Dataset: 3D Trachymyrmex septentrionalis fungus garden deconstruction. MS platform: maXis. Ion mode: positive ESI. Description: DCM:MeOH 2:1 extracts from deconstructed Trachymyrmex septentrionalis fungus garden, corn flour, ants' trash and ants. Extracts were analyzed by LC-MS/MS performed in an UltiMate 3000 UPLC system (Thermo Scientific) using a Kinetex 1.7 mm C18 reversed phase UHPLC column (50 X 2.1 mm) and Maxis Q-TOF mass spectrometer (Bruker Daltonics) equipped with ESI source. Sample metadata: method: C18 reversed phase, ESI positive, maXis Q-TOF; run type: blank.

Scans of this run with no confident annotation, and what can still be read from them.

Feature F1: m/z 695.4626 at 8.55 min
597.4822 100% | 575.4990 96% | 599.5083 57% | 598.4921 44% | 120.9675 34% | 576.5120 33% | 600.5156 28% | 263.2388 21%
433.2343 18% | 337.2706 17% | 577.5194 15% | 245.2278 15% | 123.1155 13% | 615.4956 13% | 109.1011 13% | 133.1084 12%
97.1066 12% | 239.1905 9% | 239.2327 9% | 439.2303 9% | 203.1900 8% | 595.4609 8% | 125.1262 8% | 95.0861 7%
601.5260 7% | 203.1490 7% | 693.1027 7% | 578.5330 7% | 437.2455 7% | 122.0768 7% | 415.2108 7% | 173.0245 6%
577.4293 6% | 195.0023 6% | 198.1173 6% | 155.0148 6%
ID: Ion formula C37H69NaO8P+; adduct and structure open.

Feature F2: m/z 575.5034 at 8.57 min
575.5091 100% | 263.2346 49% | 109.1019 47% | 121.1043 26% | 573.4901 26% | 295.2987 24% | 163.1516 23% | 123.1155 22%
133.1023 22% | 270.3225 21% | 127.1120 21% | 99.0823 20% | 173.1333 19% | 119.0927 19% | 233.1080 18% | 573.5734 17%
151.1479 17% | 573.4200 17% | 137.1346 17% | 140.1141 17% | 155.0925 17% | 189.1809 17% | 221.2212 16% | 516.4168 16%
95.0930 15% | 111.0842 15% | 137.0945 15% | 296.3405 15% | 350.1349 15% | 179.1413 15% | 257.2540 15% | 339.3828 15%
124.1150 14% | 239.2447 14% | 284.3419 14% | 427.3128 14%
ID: Best ion formula, uncertain: C37H67O4+. A better scan would help confirm this. Some main peaks are unassigned, so the spectrum may be mixed.

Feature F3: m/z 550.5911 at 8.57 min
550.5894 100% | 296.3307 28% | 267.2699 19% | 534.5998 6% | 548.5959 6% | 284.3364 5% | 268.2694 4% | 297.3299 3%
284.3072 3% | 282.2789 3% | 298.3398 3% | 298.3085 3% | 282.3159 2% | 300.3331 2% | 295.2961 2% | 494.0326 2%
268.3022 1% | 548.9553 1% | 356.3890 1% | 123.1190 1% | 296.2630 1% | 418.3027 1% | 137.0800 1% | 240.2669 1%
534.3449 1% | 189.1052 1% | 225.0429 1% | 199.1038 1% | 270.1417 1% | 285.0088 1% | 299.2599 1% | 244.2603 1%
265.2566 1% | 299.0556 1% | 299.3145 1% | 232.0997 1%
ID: Tentative formulas, best first: C37H76NO+, score 0.61. If right, neutral C37H75NO, [M+H]+. Under C37H76NO+: assigned ions: 356.3890 C23H50NO+, 296.3307 C20H42N+, 282.3159 C19H40N+, 282.2789 C18H36NO+, 268.3022 C18H38N+, 267.2699 C18H35O+.

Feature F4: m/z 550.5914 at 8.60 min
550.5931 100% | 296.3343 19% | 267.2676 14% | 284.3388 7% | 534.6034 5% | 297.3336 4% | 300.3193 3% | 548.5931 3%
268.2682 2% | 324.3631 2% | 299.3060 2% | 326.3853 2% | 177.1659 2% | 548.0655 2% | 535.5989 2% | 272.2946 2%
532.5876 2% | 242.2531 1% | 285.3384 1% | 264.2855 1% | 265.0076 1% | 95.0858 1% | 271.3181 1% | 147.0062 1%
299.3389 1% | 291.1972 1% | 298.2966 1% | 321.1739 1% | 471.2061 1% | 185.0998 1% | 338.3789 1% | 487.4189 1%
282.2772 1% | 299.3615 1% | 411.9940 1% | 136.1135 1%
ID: Best ion formula, uncertain: C37H76NO+. Estimated probability 0.84.
Peak formulas, by exact mass: 95.0858: C7H11+ | 267.2676: C18H35O+ | 272.2946: C17H38NO+ | 296.3343: C20H42N+ | 324.3631: C22H46N+ | 338.3789: C23H48N+ | 550.5931: C37H76NO+ precursor

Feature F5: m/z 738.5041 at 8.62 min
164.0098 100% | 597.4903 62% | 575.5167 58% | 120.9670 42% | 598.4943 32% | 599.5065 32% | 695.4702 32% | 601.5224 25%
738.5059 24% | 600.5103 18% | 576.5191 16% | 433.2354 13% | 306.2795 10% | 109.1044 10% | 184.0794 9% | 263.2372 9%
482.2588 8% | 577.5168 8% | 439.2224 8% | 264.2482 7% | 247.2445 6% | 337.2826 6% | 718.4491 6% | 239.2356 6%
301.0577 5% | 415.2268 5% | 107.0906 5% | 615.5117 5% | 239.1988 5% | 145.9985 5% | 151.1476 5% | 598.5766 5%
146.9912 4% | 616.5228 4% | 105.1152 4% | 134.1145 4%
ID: C39H74NNaO8P+; most likely C39H74NO8P as [M+Na]+. No structure assigned. Class: Glycerophospholipids. Estimated probability 0.92.
Peak formulas, by exact mass: 145.9985: C2H6NNaO3P+ | 151.1476: C11H19+ | 164.0098: C2H8NNaO4P+ | 239.1988: C13H28NaO2+ | 247.2445: C18H31+ | 415.2268: C21H36O6P+ | 439.2224: C21H37NaO6P+ | 575.5167: C34H72O4P+ | 738.5059: C39H74NNaO8P+ precursor

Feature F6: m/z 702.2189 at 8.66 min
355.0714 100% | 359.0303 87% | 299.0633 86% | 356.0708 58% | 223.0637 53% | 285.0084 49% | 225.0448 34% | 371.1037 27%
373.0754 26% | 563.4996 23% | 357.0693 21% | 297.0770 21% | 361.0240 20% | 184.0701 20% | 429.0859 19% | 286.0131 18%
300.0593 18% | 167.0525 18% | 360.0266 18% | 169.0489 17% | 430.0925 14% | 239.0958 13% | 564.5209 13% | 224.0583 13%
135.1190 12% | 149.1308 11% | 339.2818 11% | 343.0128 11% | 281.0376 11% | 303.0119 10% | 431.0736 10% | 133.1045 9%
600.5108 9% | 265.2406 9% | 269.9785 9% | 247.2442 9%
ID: Reads as siloxane background ion. Estimated probability 0.95.

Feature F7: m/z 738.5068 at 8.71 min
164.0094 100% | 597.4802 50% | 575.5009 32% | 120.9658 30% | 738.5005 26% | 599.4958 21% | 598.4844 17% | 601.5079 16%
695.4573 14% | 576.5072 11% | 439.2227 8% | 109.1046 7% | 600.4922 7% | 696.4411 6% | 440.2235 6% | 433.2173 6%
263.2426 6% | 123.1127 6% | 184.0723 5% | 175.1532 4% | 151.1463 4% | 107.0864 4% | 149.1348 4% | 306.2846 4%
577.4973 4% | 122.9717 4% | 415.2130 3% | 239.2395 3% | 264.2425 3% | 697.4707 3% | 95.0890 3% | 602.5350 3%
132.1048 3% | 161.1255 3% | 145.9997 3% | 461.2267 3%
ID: C39H74NNaO8P+; most likely C39H74NO8P as [M+Na]+. No structure assigned. Class: Glycerophospholipids. Estimated probability 0.94.
Peak formulas, by exact mass: 164.0094: C2H8NNaO4P+ | 439.2227: C21H37NaO6P+ | 738.5005: C39H74NNaO8P+ precursor

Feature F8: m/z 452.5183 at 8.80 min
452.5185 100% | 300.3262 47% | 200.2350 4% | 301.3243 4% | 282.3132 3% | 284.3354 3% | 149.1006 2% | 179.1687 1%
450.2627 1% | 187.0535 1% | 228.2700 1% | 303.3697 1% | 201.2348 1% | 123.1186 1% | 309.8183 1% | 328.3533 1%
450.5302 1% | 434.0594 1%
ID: Best ion formula, uncertain: C31H66N+. A better scan would help confirm this.

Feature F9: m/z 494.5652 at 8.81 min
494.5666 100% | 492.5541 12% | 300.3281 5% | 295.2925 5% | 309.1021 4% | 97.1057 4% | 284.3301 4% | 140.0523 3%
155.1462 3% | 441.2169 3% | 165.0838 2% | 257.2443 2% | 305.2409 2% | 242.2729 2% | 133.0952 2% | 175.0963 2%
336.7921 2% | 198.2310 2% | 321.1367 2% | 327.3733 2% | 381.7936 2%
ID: Best ion formula, uncertain: C34H72N+.

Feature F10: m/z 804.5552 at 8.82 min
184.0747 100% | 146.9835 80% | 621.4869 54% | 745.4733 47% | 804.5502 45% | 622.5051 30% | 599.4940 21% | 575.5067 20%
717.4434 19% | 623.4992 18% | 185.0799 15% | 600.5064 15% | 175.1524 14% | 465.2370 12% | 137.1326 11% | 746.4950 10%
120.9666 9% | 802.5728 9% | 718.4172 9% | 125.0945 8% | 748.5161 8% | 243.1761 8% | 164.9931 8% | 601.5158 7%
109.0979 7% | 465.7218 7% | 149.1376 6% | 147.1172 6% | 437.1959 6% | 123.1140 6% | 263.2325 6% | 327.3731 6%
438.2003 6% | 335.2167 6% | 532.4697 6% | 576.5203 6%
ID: Probably PC 38:7, C46H78NO8P, as [M+H]+. Estimated probability 0.75.
Peak formulas, by exact mass: 137.1326: C10H17+ | 147.1172: C11H15+ | 184.0747: C5H15NO4P+ | 243.1761: C17H23O+ | 575.5067: C37H67O4+ | 746.4950: C43H71O8P+• | 804.5502: C46H79NO8P+ precursor

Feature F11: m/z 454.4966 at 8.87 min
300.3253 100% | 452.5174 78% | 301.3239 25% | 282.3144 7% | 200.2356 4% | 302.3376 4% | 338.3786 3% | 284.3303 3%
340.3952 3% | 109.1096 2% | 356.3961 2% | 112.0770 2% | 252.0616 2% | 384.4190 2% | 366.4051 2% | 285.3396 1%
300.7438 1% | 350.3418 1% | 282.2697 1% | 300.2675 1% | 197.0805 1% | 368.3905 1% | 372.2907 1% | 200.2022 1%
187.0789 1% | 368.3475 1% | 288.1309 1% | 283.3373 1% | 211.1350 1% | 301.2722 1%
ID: Best ion formula, uncertain: C30H64NO+.

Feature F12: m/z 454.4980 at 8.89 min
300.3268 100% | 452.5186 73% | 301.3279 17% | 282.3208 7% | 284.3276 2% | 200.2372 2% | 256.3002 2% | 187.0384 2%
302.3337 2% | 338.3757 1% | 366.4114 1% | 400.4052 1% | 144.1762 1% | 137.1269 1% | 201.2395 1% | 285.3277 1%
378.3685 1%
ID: Best ion formula, uncertain: C30H64NO+. Estimated probability 0.81.
Peak formulas, by exact mass: 300.3268: C19H42NO+

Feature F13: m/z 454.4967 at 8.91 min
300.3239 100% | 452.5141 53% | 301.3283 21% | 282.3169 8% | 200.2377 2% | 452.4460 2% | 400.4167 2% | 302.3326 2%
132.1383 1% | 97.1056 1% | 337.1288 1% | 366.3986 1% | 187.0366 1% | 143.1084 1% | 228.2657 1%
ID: Best ion formula, uncertain: C30H64NO+. A better scan would help confirm this.

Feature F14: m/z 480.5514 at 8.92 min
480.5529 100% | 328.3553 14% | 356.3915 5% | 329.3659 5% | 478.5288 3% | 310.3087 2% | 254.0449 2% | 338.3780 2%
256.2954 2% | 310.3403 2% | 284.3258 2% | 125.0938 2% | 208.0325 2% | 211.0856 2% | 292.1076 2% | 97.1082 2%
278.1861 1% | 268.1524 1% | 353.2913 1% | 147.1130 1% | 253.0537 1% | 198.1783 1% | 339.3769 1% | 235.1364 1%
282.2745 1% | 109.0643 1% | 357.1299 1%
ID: Best ion formula, uncertain: C33H70N+. A better scan would help confirm this.

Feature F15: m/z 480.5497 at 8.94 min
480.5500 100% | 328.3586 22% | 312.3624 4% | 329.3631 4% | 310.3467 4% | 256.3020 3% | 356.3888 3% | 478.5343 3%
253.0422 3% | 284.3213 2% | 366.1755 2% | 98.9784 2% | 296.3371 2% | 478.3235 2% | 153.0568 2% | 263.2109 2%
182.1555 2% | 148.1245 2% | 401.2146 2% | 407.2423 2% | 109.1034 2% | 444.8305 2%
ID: Best ion formula, uncertain: C33H70N+.

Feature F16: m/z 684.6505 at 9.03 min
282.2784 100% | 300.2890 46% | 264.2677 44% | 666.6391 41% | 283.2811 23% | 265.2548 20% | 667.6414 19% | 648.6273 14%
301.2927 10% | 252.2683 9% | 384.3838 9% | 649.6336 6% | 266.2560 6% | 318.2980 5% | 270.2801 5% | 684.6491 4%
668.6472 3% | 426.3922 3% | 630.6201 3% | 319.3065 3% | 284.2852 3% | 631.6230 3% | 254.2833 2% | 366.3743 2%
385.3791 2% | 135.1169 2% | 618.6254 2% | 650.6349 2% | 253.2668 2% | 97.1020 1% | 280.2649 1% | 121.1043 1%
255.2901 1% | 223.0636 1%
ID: A weak lead: Cer 42:0;O4, C42H85NO5, [M+H]+. Estimated probability 0.53.
Peak formulas, by exact mass: 252.2683: C17H34N+ | 265.2548: C18H33O+ | 270.2801: C17H36NO+ | 282.2784: C18H36NO+ | 300.2890: C18H38NO2+ | 384.3838: C24H50NO2+ | 648.6273: C42H82NO3+ loss of 2 H2O | 666.6391: C42H84NO4+ loss of H2O | 684.6491: C42H86NO5+ precursor
